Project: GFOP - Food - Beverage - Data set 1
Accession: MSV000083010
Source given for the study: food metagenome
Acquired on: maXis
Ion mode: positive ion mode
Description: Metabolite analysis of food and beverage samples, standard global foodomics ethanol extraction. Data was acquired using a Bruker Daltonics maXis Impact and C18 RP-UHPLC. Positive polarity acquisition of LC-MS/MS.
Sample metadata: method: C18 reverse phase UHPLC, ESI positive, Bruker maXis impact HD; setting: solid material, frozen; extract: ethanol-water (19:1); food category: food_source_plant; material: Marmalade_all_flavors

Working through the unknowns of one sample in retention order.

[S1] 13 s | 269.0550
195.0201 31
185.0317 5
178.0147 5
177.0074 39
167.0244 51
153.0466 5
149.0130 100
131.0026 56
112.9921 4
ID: Reads as metal adduct ion.

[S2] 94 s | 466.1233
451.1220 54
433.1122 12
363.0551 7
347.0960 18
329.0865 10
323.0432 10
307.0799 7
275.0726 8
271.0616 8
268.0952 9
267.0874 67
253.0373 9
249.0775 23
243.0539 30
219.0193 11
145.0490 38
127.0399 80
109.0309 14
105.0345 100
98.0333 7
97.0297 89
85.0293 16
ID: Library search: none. Formula candidates: C21H19F3N3O6+ (score 0.08, explains 93%). By mass alone: 97.0297 C5H5O2+, 85.0293 C4H5O2+.

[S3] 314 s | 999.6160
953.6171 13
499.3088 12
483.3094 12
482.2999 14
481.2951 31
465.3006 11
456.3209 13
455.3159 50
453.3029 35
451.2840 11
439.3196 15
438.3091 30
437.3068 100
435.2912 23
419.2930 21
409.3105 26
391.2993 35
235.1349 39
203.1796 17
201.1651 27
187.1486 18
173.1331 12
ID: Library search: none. No confident formula. Mass differences fit CH2O2 to 953.6171.

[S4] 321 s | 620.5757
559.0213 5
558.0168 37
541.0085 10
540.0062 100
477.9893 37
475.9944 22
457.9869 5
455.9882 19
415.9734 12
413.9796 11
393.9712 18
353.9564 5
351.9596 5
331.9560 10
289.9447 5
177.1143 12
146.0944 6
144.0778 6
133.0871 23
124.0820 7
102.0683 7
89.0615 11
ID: Reads as inorganic or metal-containing ion.

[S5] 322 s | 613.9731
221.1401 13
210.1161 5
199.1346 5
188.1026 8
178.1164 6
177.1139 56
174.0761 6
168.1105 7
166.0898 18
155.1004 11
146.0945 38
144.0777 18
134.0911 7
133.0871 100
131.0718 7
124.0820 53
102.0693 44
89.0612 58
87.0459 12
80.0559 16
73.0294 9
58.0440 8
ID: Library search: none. No confident formula. By mass alone: 131.0718 C6H11O3+, 89.0612 C4H9O2+, 87.0459 C4H7O2+, 73.0294 C3H5O2+.

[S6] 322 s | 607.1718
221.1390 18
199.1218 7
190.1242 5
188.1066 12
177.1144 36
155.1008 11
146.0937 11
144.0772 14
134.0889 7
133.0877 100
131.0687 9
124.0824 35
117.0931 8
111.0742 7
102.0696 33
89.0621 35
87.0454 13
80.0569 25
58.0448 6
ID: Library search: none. No confident formula. By mass alone: 144.0772 C5H10N3O2+, 117.0931 C6H13O2+, 87.0454 C4H7O2+.

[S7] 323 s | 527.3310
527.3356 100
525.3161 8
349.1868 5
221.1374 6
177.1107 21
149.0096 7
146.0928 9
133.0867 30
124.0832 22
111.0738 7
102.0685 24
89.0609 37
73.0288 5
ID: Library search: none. No confident formula. By mass alone: 146.0928 C5H12N3O2+, 89.0609 C4H9O2+, 73.0288 C3H5O2+.

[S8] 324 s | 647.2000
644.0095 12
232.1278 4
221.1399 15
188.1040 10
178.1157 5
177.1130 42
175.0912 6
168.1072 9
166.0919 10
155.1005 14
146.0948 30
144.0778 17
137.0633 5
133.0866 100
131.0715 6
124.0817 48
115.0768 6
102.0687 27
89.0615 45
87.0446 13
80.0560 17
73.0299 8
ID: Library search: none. No confident formula. By mass alone: 115.0768 C6H11O2+, 89.0615 C4H9O2+, 87.0446 C4H7O2+, 73.0299 C3H5O2+.
